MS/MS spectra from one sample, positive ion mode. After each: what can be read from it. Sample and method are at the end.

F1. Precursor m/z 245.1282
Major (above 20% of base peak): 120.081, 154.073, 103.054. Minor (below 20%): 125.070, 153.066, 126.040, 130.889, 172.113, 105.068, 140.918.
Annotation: Fragment formulas: 153.066 C7H9N2O2+, 125.070 C6H9N2O+, 120.081 C8H10N+, 103.054 C8H7+. [M+H]+ of C14H16N2O2; a weak lead is cyclo(L-Phe-D-Pro), O=C1NC(Cc2ccccc2)C(=O)N2CCCC12 or something close to it. Class: Carboxylic acids and derivatives. Confidence 0.57. Retention time: 3.3 min.
Ranked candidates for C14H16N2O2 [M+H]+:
  cyclo(L-Phe-D-Pro), O=C1NC(Cc2ccccc2)C(=O)N2CCCC12, p=0.44
  something else, p=0.56

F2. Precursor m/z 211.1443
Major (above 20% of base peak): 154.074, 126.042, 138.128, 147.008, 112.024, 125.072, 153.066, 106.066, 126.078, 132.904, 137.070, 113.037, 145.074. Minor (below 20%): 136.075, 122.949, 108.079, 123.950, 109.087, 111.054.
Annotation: Assigned ions: 138.128 C9H16N+, 125.072 C6H9N2O+. Likely formula C11H18N2O2 ([M+H]+, ion C11H19N2O2+). Confidence 0.70. Retention time: 4.3 min.
Ranked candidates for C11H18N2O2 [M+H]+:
  Cyclo(proline-leucine), CC(C)CC1NC(=O)C2CCCN2C1=O, p=0.33
  something else, p=0.67

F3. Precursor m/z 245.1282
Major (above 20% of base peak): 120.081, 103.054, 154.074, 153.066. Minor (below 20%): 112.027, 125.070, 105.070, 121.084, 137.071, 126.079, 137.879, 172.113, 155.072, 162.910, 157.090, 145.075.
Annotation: Assigned ions: 153.066 C7H9N2O2+, 137.071 C7H9N2O+, 125.070 C6H9N2O+, 120.081 C8H10N+, 105.070 C8H9+, 103.054 C8H7+. Likely cyclo(L-Phe-D-Pro), O=C1NC(Cc2ccccc2)C(=O)N2CCCC12 or a close isomer (C14H16N2O2, [M+H]+). Class: Carboxylic acids and derivatives. Confidence 0.75. Retention time: 4.8 min.
Ranked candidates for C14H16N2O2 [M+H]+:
  cyclo(L-Phe-D-Pro), O=C1NC(Cc2ccccc2)C(=O)N2CCCC12, p=0.40
  something else, p=0.60

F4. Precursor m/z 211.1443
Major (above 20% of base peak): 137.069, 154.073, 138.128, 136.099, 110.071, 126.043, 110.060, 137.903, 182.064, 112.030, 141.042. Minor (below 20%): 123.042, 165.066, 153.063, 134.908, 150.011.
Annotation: The ion is C11H19N2O2+. Class: Carboxylic acids and derivatives. This scan alone may not settle the call. Confidence 0.92. Retention time: 5.0 min.

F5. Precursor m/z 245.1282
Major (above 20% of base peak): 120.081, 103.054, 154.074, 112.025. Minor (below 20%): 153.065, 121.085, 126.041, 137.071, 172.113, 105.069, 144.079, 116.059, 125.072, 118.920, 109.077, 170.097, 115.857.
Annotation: Small ions: 137.071 C7H9N2O+, 120.081 C8H10N+, 103.054 C8H7+. Commonly read as 120.081 (phenylalanine immonium), though other structures fit. Formula candidates: C14H17N2O2+ 0.70. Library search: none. Retention time: 5.4 min.

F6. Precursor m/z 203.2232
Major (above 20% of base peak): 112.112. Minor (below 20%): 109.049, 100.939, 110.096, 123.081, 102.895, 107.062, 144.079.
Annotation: Best ion formula, uncertain: C10H27N4+. Some main peaks are unassigned, so the spectrum may be mixed. Retention time: 5.7 min.

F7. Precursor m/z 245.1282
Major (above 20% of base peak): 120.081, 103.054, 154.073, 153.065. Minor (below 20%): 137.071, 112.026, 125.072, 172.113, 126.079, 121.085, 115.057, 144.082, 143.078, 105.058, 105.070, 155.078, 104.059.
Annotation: Likely cyclo(L-Phe-D-Pro), O=C1NC(Cc2ccccc2)C(=O)N2CCCC12 or a close isomer (C14H16N2O2, [M+H]+). Class: Carboxylic acids and derivatives. Confidence 0.75. Retention time: 6.0 min.
Ranked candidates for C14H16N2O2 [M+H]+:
  cyclo(L-Phe-D-Pro), O=C1NC(Cc2ccccc2)C(=O)N2CCCC12, p=0.40
  something else, p=0.60

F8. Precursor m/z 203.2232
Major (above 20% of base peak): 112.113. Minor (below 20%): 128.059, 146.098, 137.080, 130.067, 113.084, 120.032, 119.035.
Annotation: Best ion formula, uncertain: C10H27N4+. Some main peaks are unassigned, so the spectrum may be mixed. Retention time: 6.2 min.

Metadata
Study organism: Environmental
Acquired on: Agilent 6545 LC/Q-TOF
Sample metadata: medium: GAM medium; treatment: Vorinostat
Dataset: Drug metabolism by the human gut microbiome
